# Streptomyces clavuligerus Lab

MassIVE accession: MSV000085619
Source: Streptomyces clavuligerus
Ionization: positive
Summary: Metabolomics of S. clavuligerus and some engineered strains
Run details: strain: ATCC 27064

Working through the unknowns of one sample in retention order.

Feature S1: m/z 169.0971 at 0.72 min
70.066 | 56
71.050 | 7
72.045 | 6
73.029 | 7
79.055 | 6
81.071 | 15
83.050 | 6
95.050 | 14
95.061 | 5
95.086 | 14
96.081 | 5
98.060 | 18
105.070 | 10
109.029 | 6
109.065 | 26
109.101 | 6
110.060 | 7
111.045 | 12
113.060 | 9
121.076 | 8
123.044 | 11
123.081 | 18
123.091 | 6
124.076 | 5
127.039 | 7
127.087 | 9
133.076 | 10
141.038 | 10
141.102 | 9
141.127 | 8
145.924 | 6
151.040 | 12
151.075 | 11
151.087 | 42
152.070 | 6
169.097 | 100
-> Ion C8H13N2O2+, likely [M+H]+ of C8H12N2O2; structure open. Confidence 0.81.
Ranked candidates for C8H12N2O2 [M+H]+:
- 0.44 Cyclo(-Ala-Pro), CC1N=C(O)C2CCCN2C1=O
- 0.05 N-prop-2-enoylpyrrolidine-2-carboxamide, C=CC(=O)NC(=O)C1CCCN1
- 0.51 other

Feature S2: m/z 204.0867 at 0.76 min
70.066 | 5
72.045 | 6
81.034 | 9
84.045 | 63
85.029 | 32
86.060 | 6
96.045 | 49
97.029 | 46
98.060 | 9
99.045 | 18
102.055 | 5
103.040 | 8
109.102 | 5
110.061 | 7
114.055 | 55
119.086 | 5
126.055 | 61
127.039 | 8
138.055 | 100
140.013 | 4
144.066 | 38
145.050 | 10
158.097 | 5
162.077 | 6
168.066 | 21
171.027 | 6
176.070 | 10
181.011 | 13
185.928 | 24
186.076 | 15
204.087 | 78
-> Likely N-acetylglucosamine, CC(=O)NC1C(O)OC(CO)C(O)C1O or a close isomer (C8H15NO6, [M+H-H2O]+). Confidence 0.74.
Ranked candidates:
- 0.25 N-acetylglucosamine, CC(=O)NC1C(O)OC(CO)C(O)C1O as [M+H-H2O]+
- 0.08 N-Acetyl-D-Mannosamine, CC(=O)NC(C=O)C(O)C(O)C(O)CO as [M+H-H2O]+
- 0.05 CC1=NC2C(O1)OC(CO)C(O)C2O as [M+H]+
- 0.03 CC(=O)NC1C(O)C(O)OC(CO)C1O as [M+H-H2O]+
- 0.59 other

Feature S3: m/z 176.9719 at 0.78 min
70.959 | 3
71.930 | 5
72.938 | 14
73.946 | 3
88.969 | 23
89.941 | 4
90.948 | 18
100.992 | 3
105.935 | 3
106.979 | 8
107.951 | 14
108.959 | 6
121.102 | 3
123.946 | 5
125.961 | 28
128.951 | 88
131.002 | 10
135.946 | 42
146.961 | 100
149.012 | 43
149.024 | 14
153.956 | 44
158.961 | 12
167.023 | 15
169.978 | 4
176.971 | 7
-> Probably not a sample metabolite as such: iron adduct ion, FeC4H6N2ONa+. Confidence 0.93.

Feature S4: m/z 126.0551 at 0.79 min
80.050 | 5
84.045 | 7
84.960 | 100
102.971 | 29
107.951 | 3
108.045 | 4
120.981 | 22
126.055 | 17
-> The ion is C6H8NO2+. Possibly formed in the source. Much of the strong signal is not assigned to this ion.

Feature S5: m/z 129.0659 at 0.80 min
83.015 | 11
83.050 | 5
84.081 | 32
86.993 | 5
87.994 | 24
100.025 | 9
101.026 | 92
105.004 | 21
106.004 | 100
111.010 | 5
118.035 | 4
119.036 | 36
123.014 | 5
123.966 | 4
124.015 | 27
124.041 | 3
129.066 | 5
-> Ion formula probably C5H9N2O2+. Much of the strong signal is not assigned to this ion.

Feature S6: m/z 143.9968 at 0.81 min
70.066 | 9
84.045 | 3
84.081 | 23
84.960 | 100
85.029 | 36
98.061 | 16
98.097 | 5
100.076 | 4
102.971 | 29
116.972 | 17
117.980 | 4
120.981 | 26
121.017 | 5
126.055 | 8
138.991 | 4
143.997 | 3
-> Likely inorganic or metal-containing ion. A better scan would help confirm this. Confidence 0.78.

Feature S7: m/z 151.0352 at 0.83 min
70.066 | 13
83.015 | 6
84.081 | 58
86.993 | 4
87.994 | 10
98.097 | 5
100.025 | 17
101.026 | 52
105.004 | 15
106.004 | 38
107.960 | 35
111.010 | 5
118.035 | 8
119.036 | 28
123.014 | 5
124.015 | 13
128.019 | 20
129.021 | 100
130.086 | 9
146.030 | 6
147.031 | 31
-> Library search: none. No confident formula.

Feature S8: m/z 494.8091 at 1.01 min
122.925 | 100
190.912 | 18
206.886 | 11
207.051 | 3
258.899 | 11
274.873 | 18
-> Likely inorganic or metal-containing ion. Confidence 0.80.

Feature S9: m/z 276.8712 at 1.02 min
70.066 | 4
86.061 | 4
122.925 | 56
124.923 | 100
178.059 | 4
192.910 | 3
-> Likely inorganic or metal-containing ion. Confidence 0.80.

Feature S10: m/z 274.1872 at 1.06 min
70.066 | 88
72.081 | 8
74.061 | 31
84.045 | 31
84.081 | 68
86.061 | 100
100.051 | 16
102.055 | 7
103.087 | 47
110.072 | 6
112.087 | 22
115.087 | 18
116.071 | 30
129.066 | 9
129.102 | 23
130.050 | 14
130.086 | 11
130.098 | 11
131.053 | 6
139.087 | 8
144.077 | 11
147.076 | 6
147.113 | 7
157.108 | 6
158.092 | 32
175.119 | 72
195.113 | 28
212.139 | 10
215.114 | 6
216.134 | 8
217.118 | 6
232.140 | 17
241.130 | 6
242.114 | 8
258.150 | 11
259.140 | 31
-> Ion C11H24N5O3+, likely [M+H]+ of C11H23N5O3; structure open. A better scan would help confirm this. Confidence 0.87.
Ranked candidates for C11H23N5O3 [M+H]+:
- 0.17 Arg-Val, CC(C)C(NC(=O)C(N)CCCNC(=N)N)C(=O)O
- 0.83 other

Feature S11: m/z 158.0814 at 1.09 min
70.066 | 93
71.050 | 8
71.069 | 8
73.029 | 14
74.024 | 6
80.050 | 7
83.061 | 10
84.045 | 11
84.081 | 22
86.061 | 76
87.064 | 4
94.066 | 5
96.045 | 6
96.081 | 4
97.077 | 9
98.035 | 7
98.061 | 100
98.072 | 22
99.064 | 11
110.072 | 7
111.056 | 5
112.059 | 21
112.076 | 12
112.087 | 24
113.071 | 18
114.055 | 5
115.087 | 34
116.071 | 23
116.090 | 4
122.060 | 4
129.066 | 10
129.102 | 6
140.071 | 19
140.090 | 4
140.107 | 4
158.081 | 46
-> Ion C7H12NO3+, likely [M+H]+ of C7H11NO3; structure open. Confidence 0.77.

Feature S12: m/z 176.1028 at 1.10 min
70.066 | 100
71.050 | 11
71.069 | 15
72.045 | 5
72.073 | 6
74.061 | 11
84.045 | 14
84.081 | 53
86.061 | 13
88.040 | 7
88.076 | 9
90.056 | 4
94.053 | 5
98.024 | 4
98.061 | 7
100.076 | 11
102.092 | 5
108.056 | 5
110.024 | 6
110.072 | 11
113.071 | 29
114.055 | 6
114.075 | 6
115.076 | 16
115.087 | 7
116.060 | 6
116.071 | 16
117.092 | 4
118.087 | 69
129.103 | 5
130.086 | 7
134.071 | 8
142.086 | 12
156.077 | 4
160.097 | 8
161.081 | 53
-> Tentatively Citrulline, NC(=O)NCCCC(N)C(=O)O or a related isomer (C6H13N3O3, [M+H]+). Confidence 0.68.
Ranked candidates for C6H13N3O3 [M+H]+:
- 0.25 Citrulline, NC(=O)NCCCC(N)C(=O)O
- 0.75 other

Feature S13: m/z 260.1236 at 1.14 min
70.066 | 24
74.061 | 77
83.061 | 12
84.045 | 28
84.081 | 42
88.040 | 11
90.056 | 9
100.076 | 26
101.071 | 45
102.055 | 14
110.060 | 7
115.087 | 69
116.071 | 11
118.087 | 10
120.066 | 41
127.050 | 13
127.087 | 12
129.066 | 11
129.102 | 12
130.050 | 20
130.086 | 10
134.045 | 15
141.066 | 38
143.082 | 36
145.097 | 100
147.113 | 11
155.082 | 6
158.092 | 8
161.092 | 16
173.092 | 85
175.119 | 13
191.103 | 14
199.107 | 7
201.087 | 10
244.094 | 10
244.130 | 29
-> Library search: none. Tentative formulas, best first: C10H18N3O5+ (93% of fragment height). Low-mass fragments fit 173.092 C7H13N2O3+, 145.097 C6H13N2O2+, 115.087 C5H11N2O+, 101.071 C4H9N2O+, 74.061 C3H8NO+.

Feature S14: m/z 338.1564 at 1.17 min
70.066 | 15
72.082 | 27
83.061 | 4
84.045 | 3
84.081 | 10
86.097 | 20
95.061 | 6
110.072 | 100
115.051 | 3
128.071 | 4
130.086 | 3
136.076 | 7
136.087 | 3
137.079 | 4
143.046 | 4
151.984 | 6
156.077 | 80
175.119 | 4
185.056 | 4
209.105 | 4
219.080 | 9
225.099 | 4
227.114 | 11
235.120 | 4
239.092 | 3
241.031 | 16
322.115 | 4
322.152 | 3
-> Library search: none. No confident formula. Low-mass fragments fit 156.077 C6H10N3O2+, 136.076 C8H10NO+, 110.072 C5H8N3+, 86.097 C5H12N+, 84.081 C5H10N+.

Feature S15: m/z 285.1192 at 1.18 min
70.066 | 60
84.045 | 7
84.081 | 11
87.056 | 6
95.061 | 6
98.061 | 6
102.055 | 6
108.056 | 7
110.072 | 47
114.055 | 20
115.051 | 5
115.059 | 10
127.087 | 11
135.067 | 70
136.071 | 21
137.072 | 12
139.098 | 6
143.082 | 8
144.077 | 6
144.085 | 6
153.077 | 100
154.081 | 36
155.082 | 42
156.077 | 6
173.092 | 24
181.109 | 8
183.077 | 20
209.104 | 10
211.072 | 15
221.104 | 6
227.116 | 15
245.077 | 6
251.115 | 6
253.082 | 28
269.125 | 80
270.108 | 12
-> Ion C11H17N4O5+, likely [M+H]+ of C11H16N4O5; structure open. Confidence 0.77.
Ranked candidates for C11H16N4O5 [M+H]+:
- 0.24 coformycin, OCC1OC(n2cnc3c2NC=NCC3O)C(O)C1O
- 0.76 other

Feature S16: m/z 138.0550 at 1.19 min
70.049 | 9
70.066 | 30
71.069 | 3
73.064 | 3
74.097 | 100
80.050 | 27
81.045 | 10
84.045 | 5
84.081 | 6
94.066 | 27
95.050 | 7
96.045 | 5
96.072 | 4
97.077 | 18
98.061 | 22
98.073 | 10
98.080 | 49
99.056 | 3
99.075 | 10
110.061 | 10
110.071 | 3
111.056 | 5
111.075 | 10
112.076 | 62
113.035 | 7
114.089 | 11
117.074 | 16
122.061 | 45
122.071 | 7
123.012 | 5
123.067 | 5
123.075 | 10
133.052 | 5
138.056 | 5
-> Ion formula probably C7H8NO2+. Much of the strong signal is not assigned to this ion.
